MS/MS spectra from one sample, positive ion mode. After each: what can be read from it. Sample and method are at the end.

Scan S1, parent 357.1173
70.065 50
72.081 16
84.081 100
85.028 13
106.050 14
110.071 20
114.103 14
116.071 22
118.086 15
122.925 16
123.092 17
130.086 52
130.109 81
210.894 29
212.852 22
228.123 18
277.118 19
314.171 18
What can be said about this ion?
Small ions: 130.086 C6H12NO2+, 123.092 C7H11N2+, 118.086 C5H12NO2+, 116.071 C5H10NO2+, 114.103 C5H12N3+, 110.071 C5H8N3+, 106.050 C3H8NO3+, 85.028 C4H5O2+, 84.081 C5H10N+, 72.081 C4H10N+, 70.065 C4H8N+. Elutes at 15 s.

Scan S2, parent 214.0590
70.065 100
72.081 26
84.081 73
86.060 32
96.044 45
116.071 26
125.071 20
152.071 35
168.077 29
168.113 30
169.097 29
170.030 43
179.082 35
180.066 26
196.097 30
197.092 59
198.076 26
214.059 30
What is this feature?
Ion formula C6H13KN3O3+; adduct and structure open. This ion alone may not settle the call. Elutes at 16 s.

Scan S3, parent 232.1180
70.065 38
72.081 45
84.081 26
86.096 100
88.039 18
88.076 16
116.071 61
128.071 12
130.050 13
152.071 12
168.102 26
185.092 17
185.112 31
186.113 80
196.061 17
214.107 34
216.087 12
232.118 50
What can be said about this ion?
Ion formula C10H18NO5+; adduct and structure open. This scan alone may not settle the call. (p = 0.98). Elutes at 19 s.
Fragment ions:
70.065: C4H8N+ loss of C6H10O5
72.081: C4H10N+ loss of C6H8O5
84.081: C5H10N+ loss of C5H8O5
86.096: C5H12N+ loss of C5H6O5
88.039: C3H6NO2+ loss of C7H12O3
88.076: C4H10NO+ loss of C6H8O4
116.071: C5H10NO2+ loss of C5H8O3
128.071: C6H10NO2+ loss of C4H8O3
130.050: C5H8NO3+ loss of C5H10O2
152.071: C8H10NO2+ loss of C2H8O3
168.102: C9H14NO2+ loss of CH2O2 + H2O
186.113: C9H16NO3+ loss of CH2O2
214.107: C10H16NO4+ loss of H2O
216.087: C9H14NO5+ loss of CH4
232.118: C10H18NO5+ precursor

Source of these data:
Species: Homo sapiens
Mass spectrometer: Q Exactive
Sample: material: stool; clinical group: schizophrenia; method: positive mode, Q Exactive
Study: Schizophrenia and aging study
MassIVE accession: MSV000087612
